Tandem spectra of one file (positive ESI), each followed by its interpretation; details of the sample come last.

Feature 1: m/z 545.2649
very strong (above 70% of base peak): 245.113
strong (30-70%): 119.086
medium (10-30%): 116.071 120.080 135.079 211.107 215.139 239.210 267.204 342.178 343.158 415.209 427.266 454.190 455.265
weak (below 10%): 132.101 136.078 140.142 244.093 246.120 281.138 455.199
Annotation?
Low-mass fragments fit 120.080 C8H10N+, 119.086 C9H11+, 116.071 C5H10NO2+. Retention 454 s.

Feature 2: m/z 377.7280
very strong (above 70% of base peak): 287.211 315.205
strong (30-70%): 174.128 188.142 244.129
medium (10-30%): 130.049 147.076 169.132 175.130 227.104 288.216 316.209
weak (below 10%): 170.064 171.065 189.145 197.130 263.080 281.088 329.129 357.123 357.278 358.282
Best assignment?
Low-mass fragments fit 174.128 C12H16N+, 147.076 C5H11N2O3+, 130.049 C5H8NO3+. Retention 439 s.

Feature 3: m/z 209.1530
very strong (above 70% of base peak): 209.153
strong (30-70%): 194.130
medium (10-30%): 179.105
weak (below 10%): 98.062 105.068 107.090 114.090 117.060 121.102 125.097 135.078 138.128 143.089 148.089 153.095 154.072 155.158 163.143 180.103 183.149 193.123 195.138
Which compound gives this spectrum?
Likely formula C13H20O2 ([M+H]+, ion C13H21O2+). A better scan would help confirm this. Retention 479 s.
Annotated peaks: 121.102 C9H13+ (C4H8O2 lost); 179.105 C11H15O2+ (C2H6 lost); 194.130 C12H18O2+•; 195.138 C12H19O2+ (CH2 lost); 209.153 C13H21O2+ (precursor)

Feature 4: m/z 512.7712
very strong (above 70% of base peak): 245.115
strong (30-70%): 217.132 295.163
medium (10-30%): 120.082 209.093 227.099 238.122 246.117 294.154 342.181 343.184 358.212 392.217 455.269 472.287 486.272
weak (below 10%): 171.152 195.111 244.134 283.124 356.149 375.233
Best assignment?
Unassigned. Retention 468 s.

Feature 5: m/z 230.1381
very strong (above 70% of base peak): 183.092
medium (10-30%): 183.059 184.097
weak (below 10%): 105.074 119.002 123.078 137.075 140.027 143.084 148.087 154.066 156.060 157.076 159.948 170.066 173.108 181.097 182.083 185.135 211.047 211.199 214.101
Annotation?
Tentative composition C11H20NO4+. A better scan would help confirm this. Some main peaks are unassigned, so the spectrum may be mixed. Retention 463 s.

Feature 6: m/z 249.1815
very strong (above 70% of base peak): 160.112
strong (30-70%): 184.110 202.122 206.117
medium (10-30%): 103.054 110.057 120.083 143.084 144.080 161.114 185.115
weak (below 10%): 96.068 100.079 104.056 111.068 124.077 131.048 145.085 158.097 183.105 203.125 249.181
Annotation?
No confident match or formula. Retention 468 s.

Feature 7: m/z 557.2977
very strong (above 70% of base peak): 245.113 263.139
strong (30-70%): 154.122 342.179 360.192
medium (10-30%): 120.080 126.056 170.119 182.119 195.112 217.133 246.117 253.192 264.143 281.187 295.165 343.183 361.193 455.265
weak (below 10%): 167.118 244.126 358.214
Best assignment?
Likely formula C29H40N4O7 ([M+H]+, ion C29H41N4O7+). Retention 446 s.
Annotated peaks: 120.080 C8H10N+; 154.122 C9H16NO+; 195.112 C10H15N2O2+; 217.133 C13H17N2O+; 245.113 C10H17N2O5+; 263.139 C14H19N2O3+; 295.165 C15H23N2O4+; 342.179 C19H24N3O3+; 360.192 C19H26N3O4+; 455.265 C25H35N4O4+

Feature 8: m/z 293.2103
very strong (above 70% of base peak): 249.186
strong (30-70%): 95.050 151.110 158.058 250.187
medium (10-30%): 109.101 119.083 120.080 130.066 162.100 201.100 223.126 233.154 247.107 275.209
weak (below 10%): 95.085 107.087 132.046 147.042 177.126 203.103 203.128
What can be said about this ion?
Low-mass fragments fit 109.101 C8H13+, 95.085 C7H11+. Retention 486 s.

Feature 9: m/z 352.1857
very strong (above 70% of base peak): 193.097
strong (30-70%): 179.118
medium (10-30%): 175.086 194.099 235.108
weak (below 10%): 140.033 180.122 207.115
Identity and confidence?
Tentative composition C17H26N3O5+. Retention 443 s.
Annotated peaks: 140.033 C6H6NO3+; 175.086 C10H11N2O+; 179.118 C10H15N2O+; 193.097 C10H13N2O2+; 207.115 C16H15+; 235.108 C12H15N2O3+

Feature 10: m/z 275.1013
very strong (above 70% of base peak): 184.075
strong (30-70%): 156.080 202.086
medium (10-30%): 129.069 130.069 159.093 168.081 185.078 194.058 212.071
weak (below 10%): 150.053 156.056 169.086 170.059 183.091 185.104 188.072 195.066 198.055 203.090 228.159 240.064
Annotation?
Candidate ion formulas, none certain: C14H15N2O4+ (score 0.52, explains 72%). Top candidate: [M+H]+ of C14H14N2O4. Under C14H15N2O4+: assigned ions: 240.064 C14H10NO3+, 212.071 C13H10NO2+, 202.086 C12H12NO2+, 198.055 C12H8NO2+, 194.058 C13H8NO+, 184.075 C12H10NO+, 183.091 C12H11N2+, 170.059 C11H8NO+, 168.081 C12H10N+, 156.080 C11H10N+, 129.069 C10H9+. Retention 476 s.

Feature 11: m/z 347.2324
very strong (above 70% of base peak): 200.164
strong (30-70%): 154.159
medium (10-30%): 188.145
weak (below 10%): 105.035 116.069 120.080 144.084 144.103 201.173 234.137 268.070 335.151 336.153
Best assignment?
Likely formula C20H30N2O3 ([M+H]+, ion C20H31N2O3+). A better scan would help confirm this. Retention 468 s.
Annotated peaks: 120.080 C8H10N+; 154.159 C10H20N+; 200.164 C11H22NO2+

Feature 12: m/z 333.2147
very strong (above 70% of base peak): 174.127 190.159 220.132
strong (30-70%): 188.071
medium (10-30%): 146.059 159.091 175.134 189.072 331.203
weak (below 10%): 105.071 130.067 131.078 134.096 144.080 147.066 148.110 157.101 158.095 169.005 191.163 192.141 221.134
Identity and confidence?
Low-mass fragments fit 174.127 C12H16N+, 144.080 C10H10N+, 134.096 C9H12N+. Candidate ion formulas, none certain: C19H29N2O3+ (score 0.15, explains 66%). Retention 484 s.

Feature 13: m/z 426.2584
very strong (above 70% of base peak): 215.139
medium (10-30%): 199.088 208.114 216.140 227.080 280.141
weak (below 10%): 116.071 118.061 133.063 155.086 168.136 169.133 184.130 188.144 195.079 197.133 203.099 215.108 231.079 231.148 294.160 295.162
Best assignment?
Tentative composition C21H36N3O6+. A better scan would help confirm this. Retention 435 s.
Annotated peaks: 116.071 C5H10NO2+; 118.061 C3H8N3O2+; 169.133 C9H17N2O+; 188.144 C13H18N+; 195.079 C14H11O+; 215.139 C10H19N2O3+; 227.080 C13H11N2O2+; 231.148 C14H19N2O+; 280.141 C14H20N2O4+•; 295.162 C15H23N2O4+

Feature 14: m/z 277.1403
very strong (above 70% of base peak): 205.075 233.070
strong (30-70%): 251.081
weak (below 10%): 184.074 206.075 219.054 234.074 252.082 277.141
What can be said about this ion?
Tentative composition C14H22NaO4+. This ion alone may not settle the call. Some main peaks are unassigned, so the spectrum may be mixed. Retention 429 s.

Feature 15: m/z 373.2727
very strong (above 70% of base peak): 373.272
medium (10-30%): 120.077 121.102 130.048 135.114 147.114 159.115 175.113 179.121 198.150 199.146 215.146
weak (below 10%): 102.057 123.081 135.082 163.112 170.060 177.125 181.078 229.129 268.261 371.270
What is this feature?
Tentative composition C24H37O3+. This ion alone may not settle the call. Retention 462 s.

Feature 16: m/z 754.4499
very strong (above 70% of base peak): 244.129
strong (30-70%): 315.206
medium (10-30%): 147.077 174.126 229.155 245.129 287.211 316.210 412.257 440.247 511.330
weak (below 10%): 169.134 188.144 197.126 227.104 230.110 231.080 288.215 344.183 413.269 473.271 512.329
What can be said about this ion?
Low-mass fragments fit 174.126 C12H16N+, 169.134 C9H17N2O+. Retention 441 s.

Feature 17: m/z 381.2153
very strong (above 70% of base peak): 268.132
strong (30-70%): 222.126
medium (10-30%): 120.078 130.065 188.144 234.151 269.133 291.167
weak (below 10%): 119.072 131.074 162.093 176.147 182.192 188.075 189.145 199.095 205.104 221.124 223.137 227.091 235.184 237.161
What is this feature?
Tentative composition C23H29N2O3+. A better scan would help confirm this. Retention 487 s.
Annotated peaks: 130.065 C9H8N+; 222.126 C16H16N+; 268.132 C17H18NO2+; 269.133 C21H17+

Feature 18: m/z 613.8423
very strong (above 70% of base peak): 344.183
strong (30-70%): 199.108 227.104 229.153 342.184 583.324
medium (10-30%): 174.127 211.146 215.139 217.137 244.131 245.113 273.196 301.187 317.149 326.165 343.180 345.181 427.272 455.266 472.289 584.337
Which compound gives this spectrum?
Low-mass fragments fit 174.127 C12H16N+. Retention 490 s.

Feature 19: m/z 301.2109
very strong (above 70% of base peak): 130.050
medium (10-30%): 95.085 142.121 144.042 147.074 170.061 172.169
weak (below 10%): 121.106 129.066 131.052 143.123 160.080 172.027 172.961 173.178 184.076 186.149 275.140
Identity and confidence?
Likely formula C15H28N2O4 ([M+H]+, ion C15H29N2O4+). A better scan would help confirm this. Retention 461 s.
Annotated peaks: 95.085 C7H11+; 129.066 C5H9N2O2+; 130.050 C5H8NO3+; 172.169 C10H22NO+; 186.149 C10H20NO2+
Possible structures for C15H28N2O4 [M+H]+ (probability): Gln-C10:0, CCCCCCCCCC(=O)NC(CCC(N)=O)C(=O)O 39%; none of these 61%

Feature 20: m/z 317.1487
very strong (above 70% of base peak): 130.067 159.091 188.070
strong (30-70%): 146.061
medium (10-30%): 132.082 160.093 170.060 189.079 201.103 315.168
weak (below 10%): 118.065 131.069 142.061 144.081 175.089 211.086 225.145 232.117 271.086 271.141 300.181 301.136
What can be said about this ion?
Likely formula C17H20N2O4 ([M+H]+, ion C17H21N2O4+). Retention 492 s.

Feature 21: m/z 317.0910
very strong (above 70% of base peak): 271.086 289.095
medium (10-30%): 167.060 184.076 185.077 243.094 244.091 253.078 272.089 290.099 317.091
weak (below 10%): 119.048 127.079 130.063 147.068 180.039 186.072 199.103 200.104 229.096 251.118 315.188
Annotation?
Likely formula C19H12N2O3 ([M+H]+, ion C19H13N2O3+). Retention 480 s.
Annotated peaks: 119.048 C8H7O+; 167.060 C11H7N2+; 271.086 C18H11N2O+ (CH2O2 lost); 289.095 C18H13N2O2+ (CO lost); 317.091 C19H13N2O3+ (precursor)

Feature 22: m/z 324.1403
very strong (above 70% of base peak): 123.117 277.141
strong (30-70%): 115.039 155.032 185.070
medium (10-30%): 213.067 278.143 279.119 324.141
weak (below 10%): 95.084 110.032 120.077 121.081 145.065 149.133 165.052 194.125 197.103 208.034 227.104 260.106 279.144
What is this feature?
Likely formula C14H23NO6 ([M+Na]+, ion C14H23NNaO6+). Retention 458 s.

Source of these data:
Instrument: maXis
Method: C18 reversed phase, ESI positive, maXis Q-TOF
Run type: medium control
Medium: BHI liquid medium
Data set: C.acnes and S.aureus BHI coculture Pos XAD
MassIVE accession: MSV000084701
